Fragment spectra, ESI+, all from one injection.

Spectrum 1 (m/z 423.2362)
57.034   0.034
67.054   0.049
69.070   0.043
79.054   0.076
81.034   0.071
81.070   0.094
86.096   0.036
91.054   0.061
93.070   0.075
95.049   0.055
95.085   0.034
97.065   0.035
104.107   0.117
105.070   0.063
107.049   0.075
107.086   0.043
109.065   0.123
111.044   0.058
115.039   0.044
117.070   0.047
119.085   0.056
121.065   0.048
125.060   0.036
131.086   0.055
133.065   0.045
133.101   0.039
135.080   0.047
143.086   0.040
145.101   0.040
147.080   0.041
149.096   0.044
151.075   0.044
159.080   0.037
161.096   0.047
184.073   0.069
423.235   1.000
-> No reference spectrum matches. No formula scored well. By mass alone: 149.096 C10H13O+, 145.101 C11H13+, 143.086 C11H11+, 133.101 C10H13+, 131.086 C10H11+, 119.085 C9H11+, 117.070 C9H9+, 115.039 C5H7O3+, 109.065 C7H9O+, 107.086 C8H11+, 105.070 C8H9+, 104.107 C5H14NO+, 95.085 C7H11+, 93.070 C7H9+, 91.054 C7H7+, 86.096 C5H12N+, 81.070 C6H9+, 81.034 C5H5O+, 79.054 C6H7+, 69.070 C5H9+, 67.054 C5H7+, 57.034 C3H5O+. Commonly read as 104.107 (choline), 91.054 (benzyl or tropylium), though other structures fit. It comes off at 3.0 min.

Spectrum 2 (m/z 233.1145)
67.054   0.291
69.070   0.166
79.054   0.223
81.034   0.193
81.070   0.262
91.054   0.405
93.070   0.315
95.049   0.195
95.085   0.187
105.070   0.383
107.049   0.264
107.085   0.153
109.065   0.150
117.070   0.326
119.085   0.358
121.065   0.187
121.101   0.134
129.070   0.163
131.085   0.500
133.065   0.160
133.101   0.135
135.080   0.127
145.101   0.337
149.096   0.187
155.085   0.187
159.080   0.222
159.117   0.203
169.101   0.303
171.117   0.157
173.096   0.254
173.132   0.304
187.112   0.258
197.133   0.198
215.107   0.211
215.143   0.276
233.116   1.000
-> Tentative composition C12H18NaO3+. Estimated probability 0.53. It comes off at 3.0 min.
Fragment ions: 233.116 precursor; 173.096 C12H13O+; 159.117 C12H15+; 159.080 C11H11O+; 155.085 C12H11+; 149.096 C10H13O+; 145.101 C11H13+; 135.080 C9H11O+; 133.101 C10H13+; 133.065 C9H9O+; 131.085 C10H11+; 129.070 C10H9+; 121.101 C9H13+; 121.065 C8H9O+; 119.085 C9H11+; 117.070 C9H9+; 109.065 C7H9O+; 107.085 C8H11+; 107.049 C7H7O+; 105.070 C8H9+; 95.085 C7H11+; 95.049 C6H7O+; 93.070 C7H9+; 91.054 C7H7+; 81.070 C6H9+; 81.034 C5H5O+; 79.054 C6H7+; 69.070 C5H9+; 67.054 C5H7+

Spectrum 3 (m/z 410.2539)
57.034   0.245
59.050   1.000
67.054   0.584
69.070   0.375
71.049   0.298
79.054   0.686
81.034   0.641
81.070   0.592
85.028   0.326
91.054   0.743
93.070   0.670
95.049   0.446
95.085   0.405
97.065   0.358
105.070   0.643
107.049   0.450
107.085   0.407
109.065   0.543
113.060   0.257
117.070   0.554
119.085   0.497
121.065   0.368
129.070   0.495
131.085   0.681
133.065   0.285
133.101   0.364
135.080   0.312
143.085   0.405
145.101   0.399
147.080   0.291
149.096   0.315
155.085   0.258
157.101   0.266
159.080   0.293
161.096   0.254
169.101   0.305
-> Ion C22H36NO6+, likely [M+NH4]+ of C22H32O6; structure open. Estimated probability 0.79. It comes off at 3.2 min.
Fragment ions: 169.101 C13H13+; 161.096 C11H13O+; 159.080 C11H11O+; 157.101 C12H13+; 155.085 C12H11+; 149.096 C10H13O+; 147.080 C10H11O+; 145.101 C11H13+; 143.085 C11H11+; 135.080 C9H11O+; 133.101 C10H13+; 133.065 C9H9O+; 131.085 C10H11+; 129.070 C10H9+; 121.065 C8H9O+; 119.085 C9H11+; 117.070 C9H9+; 113.060 C6H9O2+; 109.065 C7H9O+; 107.085 C8H11+; 107.049 C7H7O+; 105.070 C8H9+; 97.065 C6H9O+; 95.085 C7H11+; 95.049 C6H7O+; 93.070 C7H9+; 91.054 C7H7+; 85.028 C4H5O2+; 81.070 C6H9+; 81.034 C5H5O+; 79.054 C6H7+; 71.049 C4H7O+; 69.070 C5H9+; 67.054 C5H7+; 59.050 C3H7O+; 57.034 C3H5O+

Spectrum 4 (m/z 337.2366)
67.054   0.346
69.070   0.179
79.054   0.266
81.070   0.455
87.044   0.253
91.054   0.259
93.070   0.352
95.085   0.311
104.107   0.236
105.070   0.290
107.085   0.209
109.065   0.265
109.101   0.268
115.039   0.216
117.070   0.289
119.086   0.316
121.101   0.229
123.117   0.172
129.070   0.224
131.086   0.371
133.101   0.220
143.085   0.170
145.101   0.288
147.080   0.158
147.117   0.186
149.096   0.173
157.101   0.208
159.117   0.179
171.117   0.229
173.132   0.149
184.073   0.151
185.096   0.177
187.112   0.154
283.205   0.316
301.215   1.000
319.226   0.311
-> Ion C20H33O4+, likely [M+H]+ of C20H32O4; structure open. Estimated probability 0.73. It comes off at 3.0 min.
Candidates for C20H32O4 [M+H]+, with the chance of each: PGB1, CCCCCC(O)C=CC1=C(CCCCCCC(=O)O)C(=O)CC1: 0.16; none of these: 0.84
Fragment ions: 319.226 C20H31O3+; 301.215 C20H29O2+; 283.205 C20H27O+; 185.096 C13H13O+; 184.073 C9H12O4+•; 173.132 C13H17+; 171.117 C13H15+; 159.117 C12H15+; 157.101 C12H13+; 149.096 C10H13O+; 147.117 C11H15+; 147.080 C10H11O+; 145.101 C11H13+; 143.085 C11H11+; 133.101 C10H13+; 131.086 C10H11+; 129.070 C10H9+; 123.117 C9H15+; 121.101 C9H13+; 119.086 C9H11+; 117.070 C9H9+; 115.039 C5H7O3+; 109.101 C8H13+; 109.065 C7H9O+; 107.085 C8H11+; 105.070 C8H9+; 95.085 C7H11+; 93.070 C7H9+; 91.054 C7H7+; 87.044 C4H7O2+; 81.070 C6H9+; 79.054 C6H7+; 69.070 C5H9+; 67.054 C5H7+

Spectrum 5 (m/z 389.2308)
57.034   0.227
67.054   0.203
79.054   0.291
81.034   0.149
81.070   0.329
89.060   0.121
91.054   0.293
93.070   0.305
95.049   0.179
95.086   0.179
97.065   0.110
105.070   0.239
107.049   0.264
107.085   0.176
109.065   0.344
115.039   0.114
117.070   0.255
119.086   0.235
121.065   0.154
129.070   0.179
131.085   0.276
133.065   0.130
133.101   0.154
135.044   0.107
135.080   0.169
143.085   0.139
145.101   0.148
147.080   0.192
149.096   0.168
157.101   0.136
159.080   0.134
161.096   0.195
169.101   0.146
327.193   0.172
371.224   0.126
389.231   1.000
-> Ion C21H34NaO5+, likely [M+Na]+ of C21H34O5; structure open. Another ion of the same compound would help confirm this. Estimated probability 0.74. It comes off at 3.3 min.
Fragment ions: 389.231 precursor; 327.193 C19H28NaO3+; 169.101 C13H13+; 161.096 C11H13O+; 159.080 C11H11O+; 157.101 C12H13+; 149.096 C10H13O+; 147.080 C10H11O+; 145.101 C11H13+; 143.085 C11H11+; 135.080 C9H11O+; 135.044 C8H7O2+; 133.101 C10H13+; 133.065 C9H9O+; 131.085 C10H11+; 129.070 C10H9+; 121.065 C8H9O+; 119.086 C9H11+; 117.070 C9H9+; 115.039 C5H7O3+; 109.065 C7H9O+; 107.085 C8H11+; 107.049 C7H7O+; 105.070 C8H9+; 97.065 C6H9O+; 95.086 C7H11+; 95.049 C6H7O+; 93.070 C7H9+; 91.054 C7H7+; 81.070 C6H9+; 81.034 C5H5O+; 79.054 C6H7+; 67.054 C5H7+; 57.034 C3H5O+

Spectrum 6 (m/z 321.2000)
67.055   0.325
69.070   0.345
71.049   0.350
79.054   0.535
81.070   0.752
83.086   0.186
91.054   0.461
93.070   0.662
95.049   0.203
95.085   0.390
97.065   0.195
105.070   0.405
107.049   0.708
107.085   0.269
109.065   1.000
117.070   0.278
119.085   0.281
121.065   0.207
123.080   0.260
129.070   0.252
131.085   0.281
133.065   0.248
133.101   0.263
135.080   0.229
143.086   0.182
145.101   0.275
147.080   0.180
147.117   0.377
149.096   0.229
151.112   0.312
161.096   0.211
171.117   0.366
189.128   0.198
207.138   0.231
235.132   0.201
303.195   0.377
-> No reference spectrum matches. Ranked ion formulas (unconfirmed): C14H29N2O6+ 0.10. By mass alone: 171.117 C13H15+, 151.112 C10H15O+, 149.096 C10H13O+, 147.117 C11H15+, 145.101 C11H13+, 143.086 C11H11+, 133.101 C10H13+, 131.085 C10H11+, 129.070 C10H9+, 119.085 C9H11+, 117.070 C9H9+, 107.085 C8H11+, 105.070 C8H9+, 95.085 C7H11+, 93.070 C7H9+, 91.054 C7H7+, 83.086 C6H11+, 81.070 C6H9+, 79.054 C6H7+, 71.049 C4H7O+, 69.070 C5H9+, 67.055 C5H7+. Commonly read as 91.054 (benzyl or tropylium), though other structures fit. It comes off at 3.2 min.

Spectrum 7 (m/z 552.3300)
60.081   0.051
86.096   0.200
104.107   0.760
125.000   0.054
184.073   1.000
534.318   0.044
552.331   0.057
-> Tentatively the lipid LPC 18:2;O2 (C26H50NO9P, [M+H]+). Estimated probability 0.91. It comes off at 3.1 min.
Fragment ions: 552.331 precursor; 534.318 C26H49NO8P+; 184.073 C5H15NO4P+; 125.000 C2H6O4P+; 104.107 C5H14NO+; 86.096 C5H12N+; 60.081 C3H10N+

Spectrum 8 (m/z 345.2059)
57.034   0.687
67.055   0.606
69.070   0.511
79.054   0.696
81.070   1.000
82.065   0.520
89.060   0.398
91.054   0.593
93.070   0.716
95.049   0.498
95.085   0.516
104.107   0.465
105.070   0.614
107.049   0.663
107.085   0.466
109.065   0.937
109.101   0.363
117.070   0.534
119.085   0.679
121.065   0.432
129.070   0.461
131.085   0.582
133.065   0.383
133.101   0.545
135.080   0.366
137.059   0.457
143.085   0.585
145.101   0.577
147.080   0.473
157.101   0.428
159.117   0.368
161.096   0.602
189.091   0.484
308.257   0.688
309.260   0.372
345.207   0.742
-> Ion C21H29O4+, likely [M+H]+ of C21H28O4; structure open. Estimated probability 0.82. It comes off at 2.9 min.
Fragment ions: 345.207 precursor; 189.091 C12H13O2+; 161.096 C11H13O+; 159.117 C12H15+; 157.101 C12H13+; 147.080 C10H11O+; 145.101 C11H13+; 143.085 C11H11+; 137.059 C8H9O2+; 135.080 C9H11O+; 133.101 C10H13+; 133.065 C9H9O+; 131.085 C10H11+; 129.070 C10H9+; 121.065 C8H9O+; 119.085 C9H11+; 117.070 C9H9+; 109.101 C8H13+; 109.065 C7H9O+; 107.085 C8H11+; 107.049 C7H7O+; 105.070 C8H9+; 95.085 C7H11+; 95.049 C6H7O+; 93.070 C7H9+; 91.054 C7H7+; 81.070 C6H9+; 79.054 C6H7+; 69.070 C5H9+; 67.055 C5H7+; 57.034 C3H5O+

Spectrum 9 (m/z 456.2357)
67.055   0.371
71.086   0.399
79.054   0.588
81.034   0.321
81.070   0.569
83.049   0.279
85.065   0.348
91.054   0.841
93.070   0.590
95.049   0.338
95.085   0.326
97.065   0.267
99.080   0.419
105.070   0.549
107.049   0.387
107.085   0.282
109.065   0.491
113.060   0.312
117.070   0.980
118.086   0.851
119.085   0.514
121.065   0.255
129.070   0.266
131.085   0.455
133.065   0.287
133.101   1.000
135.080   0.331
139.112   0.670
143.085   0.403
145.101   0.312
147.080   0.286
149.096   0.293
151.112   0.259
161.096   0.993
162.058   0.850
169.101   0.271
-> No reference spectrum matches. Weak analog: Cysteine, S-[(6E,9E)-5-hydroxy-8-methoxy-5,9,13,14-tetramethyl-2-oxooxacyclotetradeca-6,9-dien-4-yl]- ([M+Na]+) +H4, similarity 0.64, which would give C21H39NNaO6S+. Ranked ion formulas (unconfirmed): C26H34NO6+ 0.21. By mass alone: 169.101 C13H13+, 151.112 C10H15O+, 145.101 C11H13+, 143.085 C11H11+, 133.101 C10H13+, 131.085 C10H11+, 129.070 C10H9+, 119.085 C9H11+, 118.086 C5H12NO2+, 117.070 C9H9+, 107.085 C8H11+, 105.070 C8H9+, 97.065 C6H9O+, 95.085 C7H11+, 93.070 C7H9+, 91.054 C7H7+, 85.065 C5H9O+, 83.049 C5H7O+, 81.070 C6H9+, 81.034 C5H5O+, 79.054 C6H7+, 71.086 C5H11+, 67.055 C5H7+. Commonly read as 91.054 (benzyl or tropylium), though other structures fit. It comes off at 3.2 min.

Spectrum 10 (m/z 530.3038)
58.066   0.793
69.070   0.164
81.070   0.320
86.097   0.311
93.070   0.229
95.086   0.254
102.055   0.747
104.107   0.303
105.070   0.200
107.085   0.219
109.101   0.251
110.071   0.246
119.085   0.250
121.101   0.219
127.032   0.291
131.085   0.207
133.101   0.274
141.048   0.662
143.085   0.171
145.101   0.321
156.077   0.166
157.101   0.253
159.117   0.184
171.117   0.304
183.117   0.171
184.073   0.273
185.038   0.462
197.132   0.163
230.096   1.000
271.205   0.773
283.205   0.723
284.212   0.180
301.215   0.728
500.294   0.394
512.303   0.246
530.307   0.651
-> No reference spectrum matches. Ranked ion formulas (unconfirmed): C29H44N3O4S+ 0.21. Losses from the precursor: CH2O to 500.294. By mass alone: 171.117 C13H15+, 159.117 C12H15+, 157.101 C12H13+, 145.101 C11H13+, 143.085 C11H11+, 133.101 C10H13+, 131.085 C10H11+, 121.101 C9H13+, 119.085 C9H11+, 109.101 C8H13+, 107.085 C8H11+, 105.070 C8H9+, 104.107 C5H14NO+, 102.055 C4H8NO2+, 95.086 C7H11+, 93.070 C7H9+, 86.097 C5H12N+, 81.070 C6H9+, 69.070 C5H9+, 58.066 C3H8N+. Commonly read as 104.107 (choline), though other structures fit. It comes off at 3.0 min.

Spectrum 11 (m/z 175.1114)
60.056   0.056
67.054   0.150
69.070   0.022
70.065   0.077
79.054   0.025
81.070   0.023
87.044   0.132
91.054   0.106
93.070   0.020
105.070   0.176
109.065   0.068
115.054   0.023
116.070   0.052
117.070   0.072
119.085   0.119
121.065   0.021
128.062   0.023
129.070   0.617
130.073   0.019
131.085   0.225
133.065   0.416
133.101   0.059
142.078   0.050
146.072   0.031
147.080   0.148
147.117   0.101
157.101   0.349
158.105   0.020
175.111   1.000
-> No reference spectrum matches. No formula scored well. Losses from the precursor: H2O to 157.101, C2H4 to 147.080, C3H6 to 133.065, C2H6O to 129.070. By mass alone: 157.101 C12H13+, 147.117 C11H15+, 133.101 C10H13+, 131.085 C10H11+, 129.070 C10H9+, 119.085 C9H11+, 117.070 C9H9+, 105.070 C8H9+, 91.054 C7H7+, 67.054 C5H7+. Commonly read as 91.054 (benzyl or tropylium), though other structures fit. It comes off at 2.9 min.

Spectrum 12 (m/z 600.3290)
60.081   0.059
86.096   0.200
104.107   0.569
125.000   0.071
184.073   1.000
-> Ion C30H51NO9P+, likely [M+H]+ of C30H50NO9P; structure open. Estimated probability 0.73. It comes off at 3.2 min.
Fragment ions: 184.073 C5H15NO4P+; 125.000 C2H6O4P+; 104.107 C5H14NO+; 86.096 C5H12N+; 60.081 C3H10N+

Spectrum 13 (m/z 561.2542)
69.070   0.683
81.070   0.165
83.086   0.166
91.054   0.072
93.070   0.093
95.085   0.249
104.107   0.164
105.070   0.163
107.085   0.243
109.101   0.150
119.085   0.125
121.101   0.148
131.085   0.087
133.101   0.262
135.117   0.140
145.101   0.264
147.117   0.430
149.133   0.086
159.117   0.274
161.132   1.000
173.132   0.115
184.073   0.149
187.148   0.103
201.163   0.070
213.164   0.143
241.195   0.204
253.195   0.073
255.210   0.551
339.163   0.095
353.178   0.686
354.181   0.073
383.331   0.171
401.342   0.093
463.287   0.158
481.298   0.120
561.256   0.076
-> Tentative composition C27H45O8S2+. Estimated probability 0.74. It comes off at 3.2 min.
Fragment ions: 561.256 precursor; 481.298 C27H45O5S+; 463.287 C27H43O4S+; 353.178 C19H29O4S+; 339.163 C18H27O4S+; 255.210 C19H27+; 253.195 C19H25+; 241.195 C18H25+; 213.164 C16H21+; 201.163 C15H21+; 187.148 C14H19+; 184.073 C9H12O4+•; 173.132 C13H17+; 161.132 C12H17+; 159.117 C12H15+; 149.133 C11H17+; 147.117 C11H15+; 145.101 C11H13+; 135.117 C10H15+; 133.101 C10H13+; 131.085 C10H11+; 121.101 C9H13+; 119.085 C9H11+; 109.101 C8H13+; 107.085 C8H11+; 105.070 C8H9+; 95.085 C7H11+; 93.070 C7H9+; 91.054 C7H7+; 83.086 C6H11+; 81.070 C6H9+; 69.070 C5H9+

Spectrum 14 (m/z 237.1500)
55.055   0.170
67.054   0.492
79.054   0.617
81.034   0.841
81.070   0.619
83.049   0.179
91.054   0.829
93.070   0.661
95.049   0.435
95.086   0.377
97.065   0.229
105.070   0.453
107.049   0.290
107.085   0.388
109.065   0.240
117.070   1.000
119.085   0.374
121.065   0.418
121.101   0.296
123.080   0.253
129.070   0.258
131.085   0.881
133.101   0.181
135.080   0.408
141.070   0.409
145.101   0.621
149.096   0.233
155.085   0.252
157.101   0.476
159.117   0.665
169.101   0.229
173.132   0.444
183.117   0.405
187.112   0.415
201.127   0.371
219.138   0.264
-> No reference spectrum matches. No formula scored well. By mass alone: 173.132 C13H17+, 169.101 C13H13+, 159.117 C12H15+, 149.096 C10H13O+, 145.101 C11H13+, 133.101 C10H13+, 131.085 C10H11+, 123.080 C8H11O+, 121.101 C9H13+, 121.065 C8H9O+, 119.085 C9H11+, 117.070 C9H9+, 109.065 C7H9O+, 107.085 C8H11+, 105.070 C8H9+, 97.065 C6H9O+, 95.086 C7H11+, 93.070 C7H9+, 91.054 C7H7+, 83.049 C5H7O+, 81.070 C6H9+, 81.034 C5H5O+, 79.054 C6H7+, 67.054 C5H7+, 55.055 C4H7+. Commonly read as 91.054 (benzyl or tropylium), though other structures fit. It comes off at 3.3 min.

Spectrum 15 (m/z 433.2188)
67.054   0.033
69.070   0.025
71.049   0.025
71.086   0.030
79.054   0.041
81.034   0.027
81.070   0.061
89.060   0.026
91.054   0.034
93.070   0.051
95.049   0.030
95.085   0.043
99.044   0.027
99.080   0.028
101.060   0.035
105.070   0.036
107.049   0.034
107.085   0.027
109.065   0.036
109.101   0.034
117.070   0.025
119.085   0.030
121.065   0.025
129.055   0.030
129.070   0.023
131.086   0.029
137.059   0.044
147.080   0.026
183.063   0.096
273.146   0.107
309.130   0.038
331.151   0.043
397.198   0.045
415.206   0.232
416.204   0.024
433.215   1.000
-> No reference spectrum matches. No formula scored well. Losses from the precursor: 2 H2O to 397.198. By mass alone: 131.086 C10H11+, 129.070 C10H9+, 129.055 C6H9O3+, 121.065 C8H9O+, 119.085 C9H11+, 117.070 C9H9+, 109.101 C8H13+, 109.065 C7H9O+, 107.085 C8H11+, 107.049 C7H7O+, 105.070 C8H9+, 101.060 C5H9O2+, 95.085 C7H11+, 93.070 C7H9+, 91.054 C7H7+, 89.060 C4H9O2+, 81.070 C6H9+, 81.034 C5H5O+, 79.054 C6H7+, 71.086 C5H11+, 71.049 C4H7O+, 69.070 C5H9+, 67.054 C5H7+. It comes off at 3.1 min.

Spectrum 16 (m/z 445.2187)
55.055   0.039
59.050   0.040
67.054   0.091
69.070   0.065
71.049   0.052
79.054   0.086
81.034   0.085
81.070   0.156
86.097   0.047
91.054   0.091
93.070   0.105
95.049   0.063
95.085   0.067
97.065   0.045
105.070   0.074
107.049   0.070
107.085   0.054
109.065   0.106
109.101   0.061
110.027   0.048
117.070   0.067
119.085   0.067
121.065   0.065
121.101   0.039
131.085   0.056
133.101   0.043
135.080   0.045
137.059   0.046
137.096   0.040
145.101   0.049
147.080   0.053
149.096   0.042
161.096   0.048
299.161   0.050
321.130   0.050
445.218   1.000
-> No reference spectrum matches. Ranked ion formulas (unconfirmed): C20H33N2O9+ 0.09. Losses from the precursor: C6H10O4 to 299.161. By mass alone: 145.101 C11H13+, 137.096 C9H13O+, 133.101 C10H13+, 131.085 C10H11+, 121.101 C9H13+, 119.085 C9H11+, 117.070 C9H9+, 109.101 C8H13+, 109.065 C7H9O+, 107.085 C8H11+, 105.070 C8H9+, 97.065 C6H9O+, 95.085 C7H11+, 93.070 C7H9+, 91.054 C7H7+, 86.097 C5H12N+, 81.070 C6H9+, 81.034 C5H5O+, 79.054 C6H7+, 71.049 C4H7O+, 69.070 C5H9+, 67.054 C5H7+, 59.050 C3H7O+, 55.055 C4H7+. Commonly read as 91.054 (benzyl or tropylium), 86.097 (leucine or isoleucine immonium), though other structures fit. It comes off at 3.1 min.

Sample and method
Source given for the study: environmental samples
Instrument: Q Exactive
Preparation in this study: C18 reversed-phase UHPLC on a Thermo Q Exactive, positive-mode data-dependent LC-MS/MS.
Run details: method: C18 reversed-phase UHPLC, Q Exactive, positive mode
Data set: EMP 500 Metabolomics
Accession: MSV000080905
